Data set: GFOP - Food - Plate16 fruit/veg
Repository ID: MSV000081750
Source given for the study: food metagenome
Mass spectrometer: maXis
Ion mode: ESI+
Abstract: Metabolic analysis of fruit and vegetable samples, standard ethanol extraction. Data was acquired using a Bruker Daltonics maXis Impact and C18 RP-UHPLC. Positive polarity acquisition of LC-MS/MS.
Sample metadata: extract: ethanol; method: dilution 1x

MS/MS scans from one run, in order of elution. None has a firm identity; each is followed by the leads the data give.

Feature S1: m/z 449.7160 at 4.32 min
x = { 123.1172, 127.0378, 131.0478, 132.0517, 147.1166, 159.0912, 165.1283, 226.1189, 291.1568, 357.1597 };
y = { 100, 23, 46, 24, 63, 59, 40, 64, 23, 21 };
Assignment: Low-mass fragments fit 159.0912 C10H11N2+, 147.1166 C11H15+, 123.1172 C9H15+. Commonly read as 159.0912 (tryptophan immonium), though other structures fit. No formula scored well. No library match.

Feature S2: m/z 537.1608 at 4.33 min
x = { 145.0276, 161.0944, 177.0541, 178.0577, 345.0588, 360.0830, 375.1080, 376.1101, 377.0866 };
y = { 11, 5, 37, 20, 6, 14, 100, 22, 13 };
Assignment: Ion C25H29O13+, likely [M+H]+ of C25H28O13; structure open.
Peaks:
m/z 145.0276 C9H5O2+
m/z 177.0541 C10H9O3+
m/z 345.0588 C17H13O8+
m/z 360.0830 C18H16O8+•
m/z 375.1080 C19H19O8+
m/z 377.0866 C18H17O9+
Chance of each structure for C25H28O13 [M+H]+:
Caviunin 7-O-glucoside, COc1cc(OC)c(-c2coc3cc(OC4OC(CO)C(O)C(O)C4O)c(OC)c(O)c3c2=O)cc1OC (6%)
COc1ccc(OC)c(-c2oc3cc(OC)c(OC)c(O)c3c(=O)c2OC2OC(CO)C(O)C(O)C2O)c1 (4%)
something else (90%)

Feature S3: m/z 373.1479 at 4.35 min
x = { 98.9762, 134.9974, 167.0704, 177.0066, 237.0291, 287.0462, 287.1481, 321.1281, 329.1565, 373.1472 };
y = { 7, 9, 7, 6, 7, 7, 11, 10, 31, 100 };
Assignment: Ion C15H26NaO9+, likely [M+Na]+ of C15H26O9; structure open.

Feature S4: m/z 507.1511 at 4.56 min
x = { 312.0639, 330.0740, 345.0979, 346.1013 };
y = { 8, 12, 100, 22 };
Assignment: Tentatively COc1cc(-c2cc(=O)c3c(O)c(OC)c(OC)cc3o2)ccc1OC1OC(CO)C(O)C(O)C1O or a related isomer (C24H26O12, [M+H]+). Class: Flavonoids.
Peaks:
m/z 330.0740 C17H14O7+•
m/z 345.0979 C18H17O7+

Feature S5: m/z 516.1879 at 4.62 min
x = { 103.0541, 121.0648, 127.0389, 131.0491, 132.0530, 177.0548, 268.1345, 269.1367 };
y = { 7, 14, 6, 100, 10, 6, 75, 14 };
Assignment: Low-mass fragments fit 127.0389 C6H7O3+, 121.0648 C8H9O+, 103.0541 C8H7+. No formula scored well. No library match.

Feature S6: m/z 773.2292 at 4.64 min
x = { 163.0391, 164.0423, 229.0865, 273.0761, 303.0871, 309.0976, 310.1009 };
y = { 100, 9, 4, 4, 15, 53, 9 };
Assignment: Tentatively COc1ccc(C2CC(=O)c3c(O)cc(OC4OC(COC5OC(C)C(O)C(O)C5O)C(O)C(OC(=O)C=Cc5ccc(O)c(O)c5)C4O)cc3O2)cc1O or a related isomer (C37H40O18, [M+H]+).
Peaks:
m/z 163.0391 C9H7O3+
m/z 229.0865 C14H13O3+
m/z 273.0761 C15H13O5+
m/z 303.0871 C16H15O6+
m/z 309.0976 C15H17O7+

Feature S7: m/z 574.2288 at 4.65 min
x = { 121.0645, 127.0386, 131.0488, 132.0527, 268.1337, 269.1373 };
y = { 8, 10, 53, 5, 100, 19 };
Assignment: Ion formula probably C29H36NO11+.
Peaks:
m/z 121.0645 C8H9O+
m/z 127.0386 C6H7O3+
m/z 131.0488 C9H7O+
m/z 268.1337 C17H18NO2+

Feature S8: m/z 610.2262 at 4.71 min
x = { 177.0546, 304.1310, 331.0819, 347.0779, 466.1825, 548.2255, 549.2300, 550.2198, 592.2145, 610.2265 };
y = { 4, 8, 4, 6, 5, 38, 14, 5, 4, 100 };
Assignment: Ion C30H37NNaO11+, likely [M+Na]+ of C30H37NO11; structure open. Another ion of the same compound would help confirm this.
Peaks:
m/z 177.0546 C10H9O3+
m/z 304.1310 C18H19NNaO2+
m/z 331.0819 C17H15O7+
m/z 466.1825 C24H29NNaO7+
m/z 548.2255 C29H35NNaO8+ (CH2O3 lost)
m/z 592.2145 C30H35NNaO10+ (H2O lost)
m/z 610.2265 C30H37NNaO11+ precursor
